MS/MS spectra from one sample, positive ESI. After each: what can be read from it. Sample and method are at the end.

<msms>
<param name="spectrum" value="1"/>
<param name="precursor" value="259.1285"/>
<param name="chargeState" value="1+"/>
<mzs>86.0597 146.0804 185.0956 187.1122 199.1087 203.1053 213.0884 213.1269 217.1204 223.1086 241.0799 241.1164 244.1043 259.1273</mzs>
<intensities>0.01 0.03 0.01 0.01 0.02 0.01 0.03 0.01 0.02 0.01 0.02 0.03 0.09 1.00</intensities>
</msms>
Likely formula C11H18N2O5 ([M+H]+, ion C11H19N2O5+). This scan alone may not settle the call. RT = 0.9 min.
Possible structures for C11H18N2O5 [M+H]+ (probability): aplysiapalythine C, CN=C1CC(O)(CO)CC(NCC(=O)O)=C1OC: 0.35; not listed: 0.65
Annotated peaks: 259.1273 precursor; 244.1043 C10H16N2O5+•; 241.1164 C11H17N2O4+; 146.0804 C6H12NO3+; 86.0597 C4H8NO+

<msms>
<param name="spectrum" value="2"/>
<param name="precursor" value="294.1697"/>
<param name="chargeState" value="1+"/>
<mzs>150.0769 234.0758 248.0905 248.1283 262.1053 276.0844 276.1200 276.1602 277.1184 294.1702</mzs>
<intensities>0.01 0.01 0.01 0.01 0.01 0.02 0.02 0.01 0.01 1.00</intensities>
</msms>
Ion formula probably C16H24NO4+. The call may need more than this one scan. RT = 2.6 min

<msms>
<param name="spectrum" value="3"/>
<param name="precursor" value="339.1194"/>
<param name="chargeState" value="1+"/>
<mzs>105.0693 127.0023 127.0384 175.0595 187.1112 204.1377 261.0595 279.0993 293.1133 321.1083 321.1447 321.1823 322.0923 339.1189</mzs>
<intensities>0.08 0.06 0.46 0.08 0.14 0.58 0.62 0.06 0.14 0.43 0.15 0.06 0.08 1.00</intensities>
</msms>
Ion formula probably C15H19N2O7+. This scan alone may not settle the call. RT = 1.5 min

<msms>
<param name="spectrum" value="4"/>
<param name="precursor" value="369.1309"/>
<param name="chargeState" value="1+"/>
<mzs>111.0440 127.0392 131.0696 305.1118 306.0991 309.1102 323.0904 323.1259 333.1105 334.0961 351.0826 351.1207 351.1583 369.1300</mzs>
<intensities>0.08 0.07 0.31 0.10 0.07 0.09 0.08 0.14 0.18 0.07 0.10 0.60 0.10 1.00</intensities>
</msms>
By mass alone: 131.0696 C6H11O3+, 111.0440 C6H7O2+. RT = 1.3 min

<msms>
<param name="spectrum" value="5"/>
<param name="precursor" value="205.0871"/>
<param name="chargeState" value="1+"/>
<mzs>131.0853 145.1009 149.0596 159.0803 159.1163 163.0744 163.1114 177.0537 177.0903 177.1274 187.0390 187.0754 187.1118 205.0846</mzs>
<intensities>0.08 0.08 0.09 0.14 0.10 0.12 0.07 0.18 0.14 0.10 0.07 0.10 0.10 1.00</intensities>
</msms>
Mass differences fit H2O to 187.0754, CH2O2 to 159.0803, C2H2O3 to 131.0853. By mass alone: 145.1009 C11H13+, 131.0853 C10H11+. RT = 0.5 min

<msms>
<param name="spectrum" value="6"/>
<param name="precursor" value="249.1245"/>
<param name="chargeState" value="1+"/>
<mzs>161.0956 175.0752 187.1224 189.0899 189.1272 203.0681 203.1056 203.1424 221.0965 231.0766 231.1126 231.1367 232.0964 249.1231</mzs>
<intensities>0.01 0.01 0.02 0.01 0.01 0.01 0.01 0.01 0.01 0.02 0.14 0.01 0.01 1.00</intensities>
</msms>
Mass differences fit H2O to 231.1126. Formula candidates: C11H22O4P+, score 0.10. RT = 1.3 min

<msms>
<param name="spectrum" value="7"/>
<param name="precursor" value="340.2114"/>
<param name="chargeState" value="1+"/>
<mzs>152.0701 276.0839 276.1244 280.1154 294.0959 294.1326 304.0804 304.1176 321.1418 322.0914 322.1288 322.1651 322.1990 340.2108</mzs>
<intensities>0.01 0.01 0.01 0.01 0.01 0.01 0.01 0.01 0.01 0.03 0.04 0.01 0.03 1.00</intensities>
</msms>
Ion formula probably C18H30NO5+. This ion alone may not settle the call. RT = 2.5 min

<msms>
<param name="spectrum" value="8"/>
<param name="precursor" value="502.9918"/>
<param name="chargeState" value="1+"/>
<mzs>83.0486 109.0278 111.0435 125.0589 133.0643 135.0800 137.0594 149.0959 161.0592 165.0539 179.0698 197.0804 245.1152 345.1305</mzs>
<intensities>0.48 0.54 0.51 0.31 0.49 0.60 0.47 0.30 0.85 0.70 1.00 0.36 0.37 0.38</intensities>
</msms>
By mass alone: 149.0959 C10H13O+, 137.0594 C8H9O2+, 135.0800 C9H11O+, 125.0589 C7H9O2+, 111.0435 C6H7O2+, 109.0278 C6H5O2+, 83.0486 C5H7O+. RT = 3.6 min

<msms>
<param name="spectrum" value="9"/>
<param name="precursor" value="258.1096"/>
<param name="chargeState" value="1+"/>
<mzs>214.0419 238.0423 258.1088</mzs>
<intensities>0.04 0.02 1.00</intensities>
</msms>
Ion formula probably C8H21NO6P+. This scan alone may not settle the call. RT = 0.6 min

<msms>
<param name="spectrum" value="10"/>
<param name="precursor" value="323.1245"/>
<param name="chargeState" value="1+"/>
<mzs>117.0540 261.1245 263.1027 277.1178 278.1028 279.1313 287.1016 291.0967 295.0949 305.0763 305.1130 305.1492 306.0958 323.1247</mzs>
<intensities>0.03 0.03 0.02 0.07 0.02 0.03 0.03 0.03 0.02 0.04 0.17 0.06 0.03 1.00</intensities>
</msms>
Mass differences fit NH3 to 306.0958, H2O to 305.1130, 2 H2O to 287.1016, CH2O2 to 277.1178. By mass alone: 117.0540 C5H9O3+. RT = 1.2 min

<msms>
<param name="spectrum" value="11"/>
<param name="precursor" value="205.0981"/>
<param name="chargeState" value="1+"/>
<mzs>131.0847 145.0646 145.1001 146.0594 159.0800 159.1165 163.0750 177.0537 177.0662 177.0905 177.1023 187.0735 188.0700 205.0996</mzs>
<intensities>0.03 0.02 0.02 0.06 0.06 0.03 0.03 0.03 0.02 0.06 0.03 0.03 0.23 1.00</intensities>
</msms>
Mass differences fit NH3 to 188.0700, CO to 177.1023. By mass alone: 131.0847 C10H11+. RT = 2.5 min

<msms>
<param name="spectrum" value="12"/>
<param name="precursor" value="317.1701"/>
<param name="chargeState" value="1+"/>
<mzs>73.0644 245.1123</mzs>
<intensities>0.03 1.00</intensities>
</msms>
Likely formula C14H24N2O6 ([M+H]+, ion C14H25N2O6+). RT = 1.5 min.
Annotated peaks: 245.1123 C10H17N2O5+

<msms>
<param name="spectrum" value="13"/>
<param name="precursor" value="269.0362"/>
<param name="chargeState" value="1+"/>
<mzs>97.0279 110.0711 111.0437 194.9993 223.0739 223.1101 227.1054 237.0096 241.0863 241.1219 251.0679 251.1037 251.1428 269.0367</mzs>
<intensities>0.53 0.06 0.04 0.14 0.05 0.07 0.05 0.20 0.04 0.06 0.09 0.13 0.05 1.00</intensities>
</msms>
Mass differences fit CH4O to 237.0096. Formula candidates: C16H10ClO2+, score 0.11. RT = 0.9 min

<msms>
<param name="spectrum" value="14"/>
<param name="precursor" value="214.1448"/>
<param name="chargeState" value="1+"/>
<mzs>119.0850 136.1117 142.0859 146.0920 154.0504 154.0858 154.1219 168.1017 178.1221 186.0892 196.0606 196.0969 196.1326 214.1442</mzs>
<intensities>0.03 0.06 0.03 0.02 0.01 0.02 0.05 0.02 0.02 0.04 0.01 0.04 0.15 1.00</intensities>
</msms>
Mass differences fit H2O to 196.1326, 2 H2O to 178.1221, C2H6O to 168.1017. By mass alone: 168.1017 C9H14NO2+, 154.1219 C9H16NO+, 154.0858 C8H12NO2+, 142.0859 C7H12NO2+, 136.1117 C9H14N+. RT = 2.3 min

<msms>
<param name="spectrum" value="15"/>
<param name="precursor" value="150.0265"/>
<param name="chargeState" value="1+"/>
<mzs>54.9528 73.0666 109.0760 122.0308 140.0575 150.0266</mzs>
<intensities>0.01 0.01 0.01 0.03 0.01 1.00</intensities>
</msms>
Mass differences fit CO to 122.0308. RT = 0.4 min

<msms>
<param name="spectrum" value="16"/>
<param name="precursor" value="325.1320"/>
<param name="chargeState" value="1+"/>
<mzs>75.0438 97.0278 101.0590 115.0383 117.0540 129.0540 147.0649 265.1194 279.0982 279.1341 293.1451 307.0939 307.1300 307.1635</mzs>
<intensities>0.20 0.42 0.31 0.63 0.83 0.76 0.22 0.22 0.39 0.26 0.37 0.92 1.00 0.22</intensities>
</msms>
By mass alone: 147.0649 C6H11O4+, 129.0540 C6H9O3+, 117.0540 C5H9O3+, 115.0383 C5H7O3+, 101.0590 C5H9O2+, 97.0278 C5H5O2+, 75.0438 C3H7O2+. RT = 1.0 min

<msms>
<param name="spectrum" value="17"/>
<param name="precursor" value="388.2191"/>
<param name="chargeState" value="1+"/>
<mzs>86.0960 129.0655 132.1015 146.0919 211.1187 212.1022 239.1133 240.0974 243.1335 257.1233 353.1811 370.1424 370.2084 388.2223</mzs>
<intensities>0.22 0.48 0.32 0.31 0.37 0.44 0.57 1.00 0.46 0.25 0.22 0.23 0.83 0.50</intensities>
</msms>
[M+H]+ of C16H29N5O6; a weak lead is Gln-Gln-Ile, CCC(C)C(NC(=O)C(CCC(N)=O)NC(=O)C(N)CCC(N)=O)C(=O)O or something close to it. RT = 2.2 min.
Possible structures for C16H29N5O6 [M+H]+ (probability): Gln-Gln-Leu, CC(C)CC(NC(=O)C(CCC(N)=O)NC(=O)C(N)CCC(N)=O)C(=O)O: 0.28; Gln-Gln-Ile, CCC(C)C(NC(=O)C(CCC(N)=O)NC(=O)C(N)CCC(N)=O)C(=O)O: 0.15; not listed: 0.57
Annotated peaks: 353.1811 C16H25N4O5+; 257.1233 C10H17N4O4+; 243.1335 C11H19N2O4+; 240.0974 C10H14N3O4+; 239.1133 C10H15N4O3+; 212.1022 C9H14N3O3+; 211.1187 C9H15N4O2+; 146.0919 C5H12N3O2+; 132.1015 C6H14NO2+; 129.0655 C5H9N2O2+; 86.0960 C5H12N+

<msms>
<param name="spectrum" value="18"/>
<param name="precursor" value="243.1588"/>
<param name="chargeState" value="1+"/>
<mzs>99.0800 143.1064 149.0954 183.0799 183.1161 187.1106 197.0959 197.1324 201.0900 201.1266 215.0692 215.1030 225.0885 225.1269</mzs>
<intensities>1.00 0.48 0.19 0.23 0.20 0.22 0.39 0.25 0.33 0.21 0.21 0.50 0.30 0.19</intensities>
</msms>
Ion formula probably C13H23O4+. This scan alone may not settle the call. RT = 3.7 min

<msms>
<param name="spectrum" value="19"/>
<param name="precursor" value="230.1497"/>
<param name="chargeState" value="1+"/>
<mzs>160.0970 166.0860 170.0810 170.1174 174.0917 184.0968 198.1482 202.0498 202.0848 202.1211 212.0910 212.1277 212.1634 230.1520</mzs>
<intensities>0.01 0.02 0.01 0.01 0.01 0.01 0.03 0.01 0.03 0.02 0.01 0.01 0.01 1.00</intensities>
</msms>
By mass alone: 170.1174 C9H16NO2+, 170.0810 C8H12NO3+. RT = 2.7 min

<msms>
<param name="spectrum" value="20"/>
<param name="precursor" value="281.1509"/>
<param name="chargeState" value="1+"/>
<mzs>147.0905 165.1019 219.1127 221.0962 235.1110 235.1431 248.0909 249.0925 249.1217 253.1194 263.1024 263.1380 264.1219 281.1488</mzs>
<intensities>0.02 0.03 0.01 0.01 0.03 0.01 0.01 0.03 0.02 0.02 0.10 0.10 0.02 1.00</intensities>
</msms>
Mass differences fit C2H4 to 253.1194. By mass alone: 165.1019 C9H13N2O+. RT = 2.7 min

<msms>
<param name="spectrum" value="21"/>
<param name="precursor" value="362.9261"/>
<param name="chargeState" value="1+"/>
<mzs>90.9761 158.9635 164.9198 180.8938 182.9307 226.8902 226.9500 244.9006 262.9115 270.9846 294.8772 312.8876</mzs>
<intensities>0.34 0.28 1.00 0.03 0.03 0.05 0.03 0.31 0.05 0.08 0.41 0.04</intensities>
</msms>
Likely inorganic or metal-containing ion. RT = 0.6 min

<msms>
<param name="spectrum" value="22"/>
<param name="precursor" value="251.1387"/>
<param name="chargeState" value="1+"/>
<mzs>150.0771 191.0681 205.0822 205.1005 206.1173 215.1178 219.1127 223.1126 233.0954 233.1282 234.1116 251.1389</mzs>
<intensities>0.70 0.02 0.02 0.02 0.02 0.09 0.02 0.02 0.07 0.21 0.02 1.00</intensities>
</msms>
Ion formula probably C13H19N2O3+. RT = 2.8 min

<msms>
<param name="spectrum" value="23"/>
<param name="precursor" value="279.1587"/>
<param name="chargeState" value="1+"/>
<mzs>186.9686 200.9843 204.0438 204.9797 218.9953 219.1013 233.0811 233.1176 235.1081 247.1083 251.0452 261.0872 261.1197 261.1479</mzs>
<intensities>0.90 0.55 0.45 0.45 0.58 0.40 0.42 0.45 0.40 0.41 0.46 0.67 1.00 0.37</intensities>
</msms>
Ion formula probably C16H23O4+. RT = 0.9 min

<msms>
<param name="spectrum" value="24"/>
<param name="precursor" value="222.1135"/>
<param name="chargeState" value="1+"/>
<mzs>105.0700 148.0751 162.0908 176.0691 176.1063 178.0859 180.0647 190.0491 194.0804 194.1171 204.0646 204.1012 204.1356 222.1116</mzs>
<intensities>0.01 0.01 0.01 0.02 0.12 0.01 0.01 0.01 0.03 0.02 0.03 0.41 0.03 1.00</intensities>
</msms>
Mass differences fit H2O to 204.1012, CH2O2 to 176.1063. RT = 2.4 min

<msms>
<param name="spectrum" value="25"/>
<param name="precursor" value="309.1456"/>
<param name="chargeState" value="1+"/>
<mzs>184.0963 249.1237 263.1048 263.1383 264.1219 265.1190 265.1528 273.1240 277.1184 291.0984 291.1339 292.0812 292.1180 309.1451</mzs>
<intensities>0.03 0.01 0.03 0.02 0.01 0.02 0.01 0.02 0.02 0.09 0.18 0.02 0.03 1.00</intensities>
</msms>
Ion formula C15H21N2O5+; adduct and structure open. RT = 2.2 min

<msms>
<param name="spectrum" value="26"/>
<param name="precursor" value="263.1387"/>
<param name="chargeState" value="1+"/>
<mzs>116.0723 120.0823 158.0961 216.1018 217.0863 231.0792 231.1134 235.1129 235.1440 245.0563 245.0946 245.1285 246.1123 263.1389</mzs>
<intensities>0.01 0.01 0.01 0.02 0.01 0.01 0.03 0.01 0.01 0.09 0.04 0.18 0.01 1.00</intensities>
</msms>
Ion formula C14H19N2O3+; adduct and structure open. RT = 2.8 min

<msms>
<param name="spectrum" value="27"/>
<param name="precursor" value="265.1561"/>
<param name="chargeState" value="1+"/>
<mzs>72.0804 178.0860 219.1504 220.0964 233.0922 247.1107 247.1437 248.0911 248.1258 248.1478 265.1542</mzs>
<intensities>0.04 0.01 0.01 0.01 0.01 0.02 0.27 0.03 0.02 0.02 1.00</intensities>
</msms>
Mass differences fit H2O to 247.1437. By mass alone: 72.0804 C4H10N+. RT = 2.9 min

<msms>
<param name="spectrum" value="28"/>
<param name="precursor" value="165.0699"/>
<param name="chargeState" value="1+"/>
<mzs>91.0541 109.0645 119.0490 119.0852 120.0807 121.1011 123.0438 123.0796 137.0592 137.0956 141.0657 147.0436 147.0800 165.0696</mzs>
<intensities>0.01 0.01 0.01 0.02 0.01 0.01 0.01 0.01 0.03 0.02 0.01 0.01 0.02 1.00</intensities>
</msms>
Unknown. RT = 1.4 min

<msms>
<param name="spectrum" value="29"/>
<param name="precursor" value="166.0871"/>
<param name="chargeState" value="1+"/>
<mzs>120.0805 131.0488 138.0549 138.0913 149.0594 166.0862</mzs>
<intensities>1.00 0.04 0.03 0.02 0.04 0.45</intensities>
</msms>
Mass differences fit CH2O2 to 120.0805. By mass alone: 120.0805 C8H10N+. RT = 1.6 min

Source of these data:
Source given for the study: environmental samples
Instrument: LTQ Orbitrap Elite
Run details: extract: PPL solid-phase extraction; setting: coastal pier, diel sampling; material: seawater dissolved organic matter; method: positive mode DDA LC-MS/MS, LTQ Orbitrap Elite
Title: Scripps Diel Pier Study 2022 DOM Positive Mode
